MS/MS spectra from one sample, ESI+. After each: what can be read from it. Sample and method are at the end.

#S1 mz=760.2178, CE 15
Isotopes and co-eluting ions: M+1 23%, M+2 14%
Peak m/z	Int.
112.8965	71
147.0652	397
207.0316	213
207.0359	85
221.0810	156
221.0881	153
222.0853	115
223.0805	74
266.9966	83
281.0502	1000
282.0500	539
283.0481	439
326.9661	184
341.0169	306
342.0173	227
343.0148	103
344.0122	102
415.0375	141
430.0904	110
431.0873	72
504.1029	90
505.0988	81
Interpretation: Reads as siloxane background ion. (p = 0.95). tR 20.6 min.

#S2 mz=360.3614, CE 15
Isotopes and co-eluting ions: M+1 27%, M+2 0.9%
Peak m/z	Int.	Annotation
107.9440	25
119.0870	60
126.1384	27
145.0898	27
149.8573	28
171.0798	28
173.0263	30
176.1413	38
202.8975	34
209.1022	61
241.2664	32
248.1487	28
266.9983	30
268.2992	760	C18H38N+ (loss of C7H8)
268.8739	35
269.3051	146
291.1792	30
293.1048	29
319.3694	31
349.0610	32
355.7379	43
360.3616	1000	precursor
Interpretation: [M]+ of C25H46N; a weak lead is Cetalkonium, CCCCCCCCCCCCCCCC[N+](C)(C)Cc1ccccc1 or something close to it. Likely class: Benzene and substituted derivatives. (p = 0.58). tR 20.6 min.
Structure candidates for C25H46N [M]+, most likely first: Cetalkonium, CCCCCCCCCCCCCCCC[N+](C)(C)Cc1ccccc1, p=0.58; benzyl-diethyl-tetradecylazanium, CCCCCCCCCCCCCC[N+](CC)(CC)Cc1ccccc1, p=0.04; none of these, p=0.38

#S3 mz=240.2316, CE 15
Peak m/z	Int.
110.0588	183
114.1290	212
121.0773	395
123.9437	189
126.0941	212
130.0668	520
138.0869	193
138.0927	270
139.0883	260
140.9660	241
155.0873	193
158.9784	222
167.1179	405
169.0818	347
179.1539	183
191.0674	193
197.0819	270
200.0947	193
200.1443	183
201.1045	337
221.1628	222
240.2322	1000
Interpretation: Tentative composition C15H30NO+. Some main peaks are unassigned, so the spectrum may be mixed. The spectrum may be mixed. tR 20.7 min.

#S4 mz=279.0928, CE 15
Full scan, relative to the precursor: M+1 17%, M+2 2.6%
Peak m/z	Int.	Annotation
105.0341	15
106.0615	14
128.0588	24
130.0739	15
133.0192	29
147.0356	21
154.0766	33
158.9838	15
171.0379	34
172.0388	15
173.0469	23
173.0527	111
174.0557	35
183.0359	65
199.0330	17
201.0466	1000	C12H10OP+ (loss of C6H6)
202.0497	96
202.0557	31
218.1494	24
248.9876	39
262.1769	34
279.0934	522	precursor
Interpretation: [M+H]+ of C18H15OP; best candidate, uncertain: Triphenylphosphine oxide, O=P(c1ccccc1)(c1ccccc1)c1ccccc1. This scan alone may not settle the call. (p = 0.69). tR 20.8 min.
Structure candidates for C18H15OP [M+H]+, most likely first: Triphenylphosphine oxide, O=P(c1ccccc1)(c1ccccc1)c1ccccc1, p=0.69; none of these, p=0.31

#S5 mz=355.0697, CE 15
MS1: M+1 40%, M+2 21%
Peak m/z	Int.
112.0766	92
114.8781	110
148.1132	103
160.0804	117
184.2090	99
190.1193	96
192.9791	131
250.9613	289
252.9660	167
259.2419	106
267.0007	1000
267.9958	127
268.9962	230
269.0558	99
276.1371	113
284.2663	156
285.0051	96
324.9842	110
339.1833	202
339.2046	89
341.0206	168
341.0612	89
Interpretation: By mass alone: 112.0766 C6H10NO+. tR 20.9 min.

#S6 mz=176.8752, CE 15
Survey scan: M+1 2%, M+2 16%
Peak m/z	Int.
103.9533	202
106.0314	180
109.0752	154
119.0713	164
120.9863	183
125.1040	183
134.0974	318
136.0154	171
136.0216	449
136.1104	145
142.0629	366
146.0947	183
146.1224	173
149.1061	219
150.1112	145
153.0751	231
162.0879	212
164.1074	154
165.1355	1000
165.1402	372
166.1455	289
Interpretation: Unknown. tR 20.9 min.

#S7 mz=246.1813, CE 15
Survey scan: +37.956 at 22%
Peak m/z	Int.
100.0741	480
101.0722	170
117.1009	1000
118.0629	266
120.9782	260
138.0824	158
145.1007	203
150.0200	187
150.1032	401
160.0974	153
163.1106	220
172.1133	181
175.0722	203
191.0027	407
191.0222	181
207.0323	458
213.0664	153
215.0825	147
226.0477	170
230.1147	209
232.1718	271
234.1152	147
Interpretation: By mass alone: 160.0974 C7H14NO3+. tR 21.0 min.

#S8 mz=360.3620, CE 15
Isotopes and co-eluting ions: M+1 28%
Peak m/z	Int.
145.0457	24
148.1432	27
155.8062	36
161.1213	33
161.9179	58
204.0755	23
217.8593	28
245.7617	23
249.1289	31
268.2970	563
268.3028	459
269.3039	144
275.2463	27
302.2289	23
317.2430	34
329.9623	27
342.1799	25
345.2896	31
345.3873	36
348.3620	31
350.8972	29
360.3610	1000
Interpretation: Ion formula C25H46N+; adduct and structure open. This scan alone may not settle the call. Some main peaks are unassigned, so the spectrum may be mixed. tR 21.2 min.

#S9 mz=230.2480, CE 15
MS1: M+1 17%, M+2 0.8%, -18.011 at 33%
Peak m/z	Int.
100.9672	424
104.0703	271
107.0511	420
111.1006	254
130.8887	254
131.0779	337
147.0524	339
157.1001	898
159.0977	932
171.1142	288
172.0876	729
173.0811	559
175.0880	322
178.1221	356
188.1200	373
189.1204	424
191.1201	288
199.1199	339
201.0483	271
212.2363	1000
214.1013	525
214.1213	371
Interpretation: Tentative composition C14H32NO+. This scan alone may not settle the call. Some main peaks are unassigned, so the spectrum may be mixed. tR 21.2 min.

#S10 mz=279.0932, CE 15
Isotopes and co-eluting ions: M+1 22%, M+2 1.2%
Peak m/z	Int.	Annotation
108.0842	13
128.0616	19
133.0203	16
147.0370	13
147.0921	14
152.0619	13
154.0792	23
170.0305	30
171.0360	127
173.0504	75
194.1582	19
201.0464	1000	C12H10OP+ (loss of C6H6)
202.0503	105
205.0130	13
207.1643	16
220.1688	17
248.9855	20
250.1453	16
261.9041	18
262.1803	17
263.2122	13
279.0934	331	precursor
Interpretation: [M+H]+ of C18H15OP; best candidate, uncertain: Triphenylphosphine oxide, O=P(c1ccccc1)(c1ccccc1)c1ccccc1. This scan alone may not settle the call. (p = 0.69). tR 21.4 min.
Structure candidates for C18H15OP [M+H]+, most likely first: Triphenylphosphine oxide, O=P(c1ccccc1)(c1ccccc1)c1ccccc1, p=0.69; none of these, p=0.31

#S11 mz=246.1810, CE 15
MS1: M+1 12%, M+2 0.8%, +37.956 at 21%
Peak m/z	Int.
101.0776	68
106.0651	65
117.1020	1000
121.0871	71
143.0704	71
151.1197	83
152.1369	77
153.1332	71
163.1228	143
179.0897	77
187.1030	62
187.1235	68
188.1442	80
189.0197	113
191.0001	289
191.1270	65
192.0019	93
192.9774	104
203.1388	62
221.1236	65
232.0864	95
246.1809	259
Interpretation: By mass alone: 143.0704 C7H11O3+, 117.1020 C5H13N2O+. tR 21.5 min.

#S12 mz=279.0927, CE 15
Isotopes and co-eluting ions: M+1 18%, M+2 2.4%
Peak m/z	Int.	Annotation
123.1155	12
124.1141	11
127.0573	17
128.0622	41
131.1503	54
152.0534	16
153.0698	26
154.0766	52
171.0334	25
171.0390	14
173.0506	98
174.0553	44
183.0318	33
183.0397	12
191.0043	14
201.0456	1000	C12H10OP+ (loss of C6H6)
202.0505	91
207.0327	11
248.9865	66
262.1818	22
265.0217	18
279.0927	245	precursor
Interpretation: [M+H]+ of C18H15OP; best candidate, uncertain: Triphenylphosphine oxide, O=P(c1ccccc1)(c1ccccc1)c1ccccc1. This scan alone may not settle the call. (p = 0.69). tR 22.0 min.
Structure candidates for C18H15OP [M+H]+, most likely first: Triphenylphosphine oxide, O=P(c1ccccc1)(c1ccccc1)c1ccccc1, p=0.69; none of these, p=0.31

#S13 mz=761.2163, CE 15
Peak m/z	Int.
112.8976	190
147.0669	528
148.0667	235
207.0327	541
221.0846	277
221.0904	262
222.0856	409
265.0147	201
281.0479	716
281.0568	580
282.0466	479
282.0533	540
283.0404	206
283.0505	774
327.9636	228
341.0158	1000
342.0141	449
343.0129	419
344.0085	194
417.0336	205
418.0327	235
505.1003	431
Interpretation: Reads as siloxane background ion. This scan alone may not settle the call. (p = 0.93) The spectrum may be mixed. tR 22.2 min.

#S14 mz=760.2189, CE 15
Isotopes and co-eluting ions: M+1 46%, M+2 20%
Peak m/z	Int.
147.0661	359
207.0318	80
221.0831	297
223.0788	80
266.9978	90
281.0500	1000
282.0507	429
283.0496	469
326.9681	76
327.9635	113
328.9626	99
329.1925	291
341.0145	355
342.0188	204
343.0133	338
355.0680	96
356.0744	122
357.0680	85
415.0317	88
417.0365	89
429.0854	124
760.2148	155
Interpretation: Reads as siloxane background ion. (p = 0.95). tR 22.8 min.

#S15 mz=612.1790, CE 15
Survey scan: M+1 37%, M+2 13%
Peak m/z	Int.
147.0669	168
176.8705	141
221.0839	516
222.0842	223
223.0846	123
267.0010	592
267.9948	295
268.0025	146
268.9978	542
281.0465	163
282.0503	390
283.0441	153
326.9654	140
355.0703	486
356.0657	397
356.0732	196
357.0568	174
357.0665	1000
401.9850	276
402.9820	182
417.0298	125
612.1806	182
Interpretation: Reads as siloxane background ion. This scan alone may not settle the call. (p = 0.93). tR 22.8 min.

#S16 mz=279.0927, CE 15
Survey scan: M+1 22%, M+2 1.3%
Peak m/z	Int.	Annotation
122.9966	26
123.0022	26
128.0598	39
129.0686	19
133.0184	29
147.0385	18
152.0668	34
154.0782	49
170.0294	22
171.0322	36
171.0361	38
172.0388	13
173.0514	144
183.0370	58
201.0461	1000	C12H10OP+ (loss of C6H6)
202.0455	79
202.0505	59
219.1601	13
262.1777	19
263.2159	14
265.0191	35
279.0920	445	precursor
Interpretation: [M+H]+ of C18H15OP; best candidate, uncertain: Triphenylphosphine oxide, O=P(c1ccccc1)(c1ccccc1)c1ccccc1. This scan alone may not settle the call. (p = 0.69). tR 23.3 min.
Structure candidates for C18H15OP [M+H]+, most likely first: Triphenylphosphine oxide, O=P(c1ccccc1)(c1ccccc1)c1ccccc1, p=0.69; none of these, p=0.31

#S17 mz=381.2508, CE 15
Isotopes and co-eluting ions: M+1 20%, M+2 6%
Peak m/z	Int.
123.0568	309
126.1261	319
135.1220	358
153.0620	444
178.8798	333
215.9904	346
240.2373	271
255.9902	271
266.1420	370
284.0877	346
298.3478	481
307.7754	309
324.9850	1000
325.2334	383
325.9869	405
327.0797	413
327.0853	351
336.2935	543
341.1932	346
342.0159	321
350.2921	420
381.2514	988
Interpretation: Unknown. tR 23.7 min.

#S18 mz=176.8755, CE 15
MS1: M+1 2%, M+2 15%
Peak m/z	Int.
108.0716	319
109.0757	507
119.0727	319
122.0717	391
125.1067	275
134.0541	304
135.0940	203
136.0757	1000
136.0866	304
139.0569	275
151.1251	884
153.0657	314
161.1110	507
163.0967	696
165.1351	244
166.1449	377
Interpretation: Unassigned. tR 24.0 min.

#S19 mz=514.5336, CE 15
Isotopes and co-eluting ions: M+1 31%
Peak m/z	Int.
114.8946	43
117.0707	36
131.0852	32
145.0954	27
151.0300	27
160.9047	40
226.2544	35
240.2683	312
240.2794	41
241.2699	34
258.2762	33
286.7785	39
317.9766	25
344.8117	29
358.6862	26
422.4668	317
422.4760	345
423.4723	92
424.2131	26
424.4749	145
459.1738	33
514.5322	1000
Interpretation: Tentative composition C36H68N+. tR 24.1 min.

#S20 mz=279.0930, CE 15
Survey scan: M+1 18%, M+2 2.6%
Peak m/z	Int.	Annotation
128.0585	23
128.0619	31
129.0689	22
134.0975	14
135.0558	13
153.0723	23
154.0745	16
171.0349	109
172.0411	16
173.0526	100
174.0553	24
183.0338	46
183.0387	39
201.0465	1000	C12H10OP+ (loss of C6H6)
202.0495	99
205.0176	13
236.8266	16
248.9838	44
248.9925	19
265.0158	22
272.2816	14
279.0924	318	precursor
Interpretation: [M+H]+ of C18H15OP; best candidate, uncertain: Triphenylphosphine oxide, O=P(c1ccccc1)(c1ccccc1)c1ccccc1. This scan alone may not settle the call. (p = 0.70). tR 24.2 min.
Structure candidates for C18H15OP [M+H]+, most likely first: Triphenylphosphine oxide, O=P(c1ccccc1)(c1ccccc1)c1ccccc1, p=0.70; none of these, p=0.30

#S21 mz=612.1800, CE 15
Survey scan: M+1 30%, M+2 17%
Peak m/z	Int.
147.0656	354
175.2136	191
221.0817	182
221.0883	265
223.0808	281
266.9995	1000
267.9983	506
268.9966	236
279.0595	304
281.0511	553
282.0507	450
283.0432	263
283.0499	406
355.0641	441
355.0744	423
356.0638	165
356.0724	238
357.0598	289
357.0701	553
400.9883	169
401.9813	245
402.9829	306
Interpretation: Reads as siloxane background ion. This scan alone may not settle the call. (p = 0.93). tR 24.2 min.

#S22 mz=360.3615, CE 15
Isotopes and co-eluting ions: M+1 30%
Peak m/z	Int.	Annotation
119.0875	58
138.9898	25
149.0242	25
155.8115	21
176.1581	26
176.9906	21
177.9188	28
183.9023	20
197.8315	22
239.2740	23
249.7590	22
256.1734	23
268.2992	710	C18H38N+ (loss of C7H8)
269.2135	20
269.2975	68
269.3057	101
270.3116	24
302.3246	20
328.6842	29
344.2950	25
347.3031	31
360.3615	1000	precursor
Interpretation: [M]+ of C25H46N; a weak lead is Cetalkonium, CCCCCCCCCCCCCCCC[N+](C)(C)Cc1ccccc1 or something close to it. (p = 0.58). tR 24.5 min.
Structure candidates for C25H46N [M]+, most likely first: Cetalkonium, CCCCCCCCCCCCCCCC[N+](C)(C)Cc1ccccc1, p=0.58; benzyl-diethyl-tetradecylazanium, CCCCCCCCCCCCCC[N+](CC)(CC)Cc1ccccc1, p=0.04; none of these, p=0.38

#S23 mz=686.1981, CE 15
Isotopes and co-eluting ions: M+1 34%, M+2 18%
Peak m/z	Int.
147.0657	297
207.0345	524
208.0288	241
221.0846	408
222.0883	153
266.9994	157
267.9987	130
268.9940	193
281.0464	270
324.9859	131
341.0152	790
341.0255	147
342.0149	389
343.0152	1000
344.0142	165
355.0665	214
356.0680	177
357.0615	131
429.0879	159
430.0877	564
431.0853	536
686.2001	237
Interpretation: Tentative formulas, best first: C38H33NNaO10+, score 0.16. tR 24.9 min.

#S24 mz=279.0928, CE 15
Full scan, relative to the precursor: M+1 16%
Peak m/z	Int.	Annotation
128.0607	67
129.0692	34
136.0514	15
154.0781	21
170.0289	23
171.0354	97
173.0506	84
174.0518	18
174.0566	31
176.9857	21
183.0334	52
190.9969	24
200.9454	13
201.0464	1000	C12H10OP+ (loss of C6H6)
202.0504	104
248.9408	14
248.9873	41
262.1807	17
265.0196	18
265.7360	14
279.0890	136
279.0941	299	precursor
Interpretation: [M+H]+ of C18H15OP; best candidate, uncertain: Triphenylphosphine oxide, O=P(c1ccccc1)(c1ccccc1)c1ccccc1. This scan alone may not settle the call. (p = 0.69). tR 25.0 min.
Structure candidates for C18H15OP [M+H]+, most likely first: Triphenylphosphine oxide, O=P(c1ccccc1)(c1ccccc1)c1ccccc1, p=0.69; none of these, p=0.31

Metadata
Acquired on: Waters SYNAPT G2-S
